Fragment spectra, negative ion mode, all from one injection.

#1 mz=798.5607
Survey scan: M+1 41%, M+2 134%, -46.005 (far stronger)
724.527: 100
766.540: 4 [C41H78NNaO8P- (loss of CH4O)]
771.541: 5
794.571: 6
Interpretation: Best ion formula, uncertain: C42H82NNaO9P-. Another ion of the same compound would help confirm this. Estimated probability 0.88. Retention time: 2.3 min. CE 30.

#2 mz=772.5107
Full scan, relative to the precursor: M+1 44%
275.203: 1 [C18H27O2-]
281.251: 2
293.165: 1
325.191: 1 [C18H30O3P-]
325.203: 3 [C18H29O5-]
325.220: 1 [C15H33O7-]
464.315: 3 [C23H47NO6P-]
698.513: 3 [C39H73NO7P- (loss of C2H2O3)]
762.500: 2
762.533: 1
772.518: 100 [precursor]
Interpretation: Best ion formula, uncertain: C41H75NO10P-. Estimated probability 0.68. Retention time: 2.3 min. CE 30.
Structure candidates for C41H76NO10P [M-H]-, most likely first: CCCCCCCCCCCCCCCCC=COC(COC(=O)CC=CCC1C(O)CC(O)C1C=CC(O)CCCCC)COP(=O)(O)OCCN 0.26 | CCCCCCCCCCCCCCCCC=COCC(COP(=O)(O)OCCN)OC(=O)CC=CCC1C(O)CC(O)C1C=CC(O)CCCCC 0.11 | not listed 0.63

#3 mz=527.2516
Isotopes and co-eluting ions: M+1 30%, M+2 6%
225.007: 1 [C6H9O7S-]
330.222: 1
331.265: 8
525.576: 1
527.253: 100 [precursor]
Interpretation: A weak lead: SQMG 14:0, C23H44O11S, [M-H]-. Estimated probability 0.51. Retention time: 2.3 min. CE 30.

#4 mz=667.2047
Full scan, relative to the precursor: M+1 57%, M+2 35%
531.168: 100
563.197: 6
575.164: 4
607.183: 47 [C32H31O12- (loss of C2H4O2)]
Interpretation: Best ion formula, uncertain: C34H35O14-. Estimated probability 0.57. Retention time: 2.3 min. CE 30.

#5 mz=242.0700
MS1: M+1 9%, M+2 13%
59.015: 53 [C2H3O2-]
61.989: 48
96.961: 61 [HO4S-]
168.035: 100
Interpretation: Best ion formula, uncertain: C7H16NO6S-. Another ion of the same compound would help confirm this. Estimated probability 0.73. Retention time: 2.4 min. CE 30.

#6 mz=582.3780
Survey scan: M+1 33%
283.264: 41 [C18H35O2-]
508.344: 100
Interpretation: Probably LPC 18:0, C26H54NO7P, as [M+CH3COO]-. Estimated probability 0.80. Retention time: 2.4 min. CE 30.

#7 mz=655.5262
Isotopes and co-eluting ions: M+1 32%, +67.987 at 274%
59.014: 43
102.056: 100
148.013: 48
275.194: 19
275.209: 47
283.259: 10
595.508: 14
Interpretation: Neutral losses: C2H4O2 to 595.508. Low-mass fragments fit 102.056 C4H8NO2-, 59.014 C2H3O2-. Retention time: 2.4 min. CE 30.

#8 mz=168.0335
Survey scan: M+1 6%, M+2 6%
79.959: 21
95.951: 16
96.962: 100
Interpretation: Best ion formula, uncertain: C4H10NO4S-. A better scan would help confirm this. Some main peaks are unassigned, so the spectrum may be mixed. Retention time: 2.4 min. CE 30.

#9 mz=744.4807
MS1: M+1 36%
281.253: 2
297.158: 1
325.201: 9 [C18H29O5-]
436.280: 1 [C21H43NO6P-]
464.310: 1 [C23H47NO6P-]
744.489: 100 [precursor]
Interpretation: Best ion formula, uncertain: C39H71NO10P-. Estimated probability 0.86. Retention time: 2.4 min. CE 30.
Structure candidates for C39H72NO10P [M-H]-, most likely first: CCCCCCCCCCCCCCC=COC(COC(=O)CC=CCC1C(O)CC(O)C1C=CC(O)CCCCC)COP(=O)(O)OCCN 0.37 | CCCCCCCCCCCCCCC=COCC(COP(=O)(O)OCCN)OC(=O)CC=CCC1C(O)CC(O)C1C=CC(O)CCCCC 0.09 | not listed 0.54

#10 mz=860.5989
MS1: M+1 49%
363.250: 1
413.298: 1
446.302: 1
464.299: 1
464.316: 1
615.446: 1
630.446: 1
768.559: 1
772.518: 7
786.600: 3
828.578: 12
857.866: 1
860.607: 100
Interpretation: Neutral losses: CH4O to 828.578, C2H2O3 to 786.600. Retention time: 2.4 min. CE 30.

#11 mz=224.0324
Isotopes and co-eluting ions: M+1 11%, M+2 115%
57.038: 48
59.017: 10
61.986: 10
69.036: 11 [C4H5O-]
71.013: 86 [C3H3O2-]
83.015: 12 [C4H3O2-]
97.030: 100 [C5H5O2-]
143.033: 23
Interpretation: Best ion formula, uncertain: C7H11ClNO5-. Estimated probability 0.71. Retention time: 2.4 min. CE 30.
Structure candidates for C7H11NO5 [M+Cl]-, most likely first: N#CC1(O)CC(O)C(O)C(O)C1O (in silico) 0.16 | not listed 0.84

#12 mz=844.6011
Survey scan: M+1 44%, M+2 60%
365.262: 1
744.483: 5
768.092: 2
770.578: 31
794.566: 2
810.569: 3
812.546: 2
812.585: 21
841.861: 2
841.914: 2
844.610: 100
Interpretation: The ion is C46H87NO10P-. Retention time: 2.4 min. CE 30.

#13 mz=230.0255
96.961: 87 [HO4S-]
180.034: 100 [C5H10NO4S- (loss of CH3Cl)]
Interpretation: Best ion formula, uncertain: C6H13ClNO4S-. Another ion of the same compound would help confirm this. Estimated probability 0.54. Retention time: 2.5 min. CE 30.

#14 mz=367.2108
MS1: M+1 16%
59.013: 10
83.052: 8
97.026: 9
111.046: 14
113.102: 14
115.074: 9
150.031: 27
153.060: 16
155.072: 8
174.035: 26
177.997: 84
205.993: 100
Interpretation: Best ion formula, uncertain: C20H31O6-. A better scan would help confirm this. Some main peaks are unassigned, so the spectrum may be mixed. Retention time: 2.5 min. CE 30.

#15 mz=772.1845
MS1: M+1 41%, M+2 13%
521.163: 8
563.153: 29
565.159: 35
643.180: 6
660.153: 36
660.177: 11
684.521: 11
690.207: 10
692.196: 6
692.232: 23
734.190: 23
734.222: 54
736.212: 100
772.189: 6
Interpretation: Neutral losses: HCl to 736.212, SO3 to 692.232. Retention time: 2.5 min. CE 30.

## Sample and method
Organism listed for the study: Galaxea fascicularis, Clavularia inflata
MS platform: ABI Sciex 6600 TripleTOF
Material: whole coral holobiont
Method: HILIC, negative mode
Treatment: control (27 °C)
Time: 72 h
Project: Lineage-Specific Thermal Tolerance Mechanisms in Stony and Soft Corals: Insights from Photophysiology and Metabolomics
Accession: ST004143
